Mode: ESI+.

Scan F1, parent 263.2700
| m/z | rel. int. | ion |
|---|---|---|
| 132.1386 | 100 | C7H18NO+ |
Assignment: Ion formula probably C14H35N2O2+. Confidence 0.74. It comes off at 26.3 min.

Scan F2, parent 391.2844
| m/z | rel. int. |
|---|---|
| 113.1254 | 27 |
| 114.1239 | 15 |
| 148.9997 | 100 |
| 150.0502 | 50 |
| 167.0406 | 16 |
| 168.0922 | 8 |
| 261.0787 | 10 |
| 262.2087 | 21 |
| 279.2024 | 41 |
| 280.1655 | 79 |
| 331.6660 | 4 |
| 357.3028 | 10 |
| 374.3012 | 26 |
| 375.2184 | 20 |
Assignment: Ion formula probably C24H39O4+. A better scan would help confirm this. Some main peaks are unassigned, so the spectrum may be mixed. It comes off at 26.3 min.

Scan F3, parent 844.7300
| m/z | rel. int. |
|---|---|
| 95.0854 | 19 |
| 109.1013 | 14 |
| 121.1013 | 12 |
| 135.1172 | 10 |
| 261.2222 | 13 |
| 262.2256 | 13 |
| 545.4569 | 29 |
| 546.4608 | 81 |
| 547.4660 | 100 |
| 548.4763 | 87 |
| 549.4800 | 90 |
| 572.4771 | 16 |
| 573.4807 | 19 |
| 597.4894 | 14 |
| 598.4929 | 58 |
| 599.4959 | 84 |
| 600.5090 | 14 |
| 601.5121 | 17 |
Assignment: Ion formula C53H96NO6+; adduct and structure open. What was isolated is the M+2 isotope of that ion. It comes off at 26.4 min.

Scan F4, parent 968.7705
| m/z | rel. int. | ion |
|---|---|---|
| 337.2910 | 11 | C25H37+ |
| 339.3102 | 9 |  |
| 621.5604 | 10 | C43H73O2+ |
| 623.5743 | 100 | C43H75O2+ |
| 625.5891 | 6 |  |
| 647.5872 | 67 | C41H77NO4+• |
| 649.5776 | 48 | C41H77O5+ |
| 669.5585 | 7 | C47H73O2+ |
| 671.5748 | 10 | C47H75O2+ |
| 933.8737 | 5 |  |
| 951.1680 | 5 |  |
| 951.8798 | 63 |  |
Assignment: Ion formula C63H102NO6+; adduct and structure open. Likely class: Glycerolipids. A better scan would help confirm this. Confidence 0.98. It comes off at 26.4 min.

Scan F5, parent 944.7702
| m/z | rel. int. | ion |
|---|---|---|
| 337.3031 | 4 |  |
| 597.6323 | 7 | C43H81+ |
| 599.5452 | 100 | C43H69N+• |
| 601.5298 | 5 |  |
| 623.5308 | 13 | C41H69NO3+• |
| 647.5343 | 27 |  |
| 909.7995 | 4 |  |
| 927.7890 | 51 |  |
Assignment: Ion formula probably C61H102NO6+. Confidence 0.87. It comes off at 26.5 min.

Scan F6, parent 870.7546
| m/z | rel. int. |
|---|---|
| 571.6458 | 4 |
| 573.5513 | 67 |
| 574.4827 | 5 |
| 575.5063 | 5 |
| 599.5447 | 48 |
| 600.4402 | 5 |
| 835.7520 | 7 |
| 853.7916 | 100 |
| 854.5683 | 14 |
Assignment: Ion formula C55H100NO6+; adduct and structure open. A better scan would help confirm this. It comes off at 26.8 min.

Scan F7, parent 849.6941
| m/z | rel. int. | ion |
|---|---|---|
| 95.0856 | 2 | C7H11+ |
| 109.1014 | 1 | C8H13+ |
| 123.1172 | 1 | C9H15+ |
| 211.2063 | 1 | C14H27O+ |
| 263.2377 | 2 | C18H31O+ |
| 303.2306 | 2 | C18H32NaO2+ |
| 547.4744 | 19 | C35H63O4+ |
| 548.4772 | 6 |  |
| 569.4562 | 22 |  |
| 570.4597 | 7 |  |
| 573.4897 | 2 | C37H65O4+ |
| 595.4723 | 3 |  |
| 599.5057 | 9 | C39H67O4+ |
| 600.5097 | 3 |  |
| 621.4876 | 13 | C39H66NaO4+ |
| 622.4912 | 4 |  |
| 849.6966 | 100 | precursor |
Assignment: Ion formula probably C53H94NaO6+. It comes off at 26.8 min.

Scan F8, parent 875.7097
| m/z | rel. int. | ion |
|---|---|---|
| 95.0855 | 2 | C7H11+ |
| 109.1014 | 1 | C8H13+ |
| 121.1015 | 1 | C9H13+ |
| 123.1171 | 1 | C9H15+ |
| 135.1172 | 1 | C10H15+ |
| 237.2220 | 1 | C16H29O+ |
| 263.2379 | 2 | C18H31O+ |
| 303.2306 | 1 | C18H32NaO2+ |
| 573.4893 | 18 | C37H65O4+ |
| 574.4931 | 5 |  |
| 593.4580 | 1 | C39H61O4+ |
| 595.4719 | 24 |  |
| 596.4753 | 6 |  |
| 599.5053 | 10 | C39H67O4+ |
| 600.5095 | 3 |  |
| 621.4873 | 14 |  |
| 622.4910 | 4 |  |
| 875.7128 | 100 | precursor |
Assignment: Ion formula probably C55H96NaO6+. It comes off at 26.8 min.

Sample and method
Organism or sample type: Homo sapiens
MS platform: LTQ Velos ETD
Sample: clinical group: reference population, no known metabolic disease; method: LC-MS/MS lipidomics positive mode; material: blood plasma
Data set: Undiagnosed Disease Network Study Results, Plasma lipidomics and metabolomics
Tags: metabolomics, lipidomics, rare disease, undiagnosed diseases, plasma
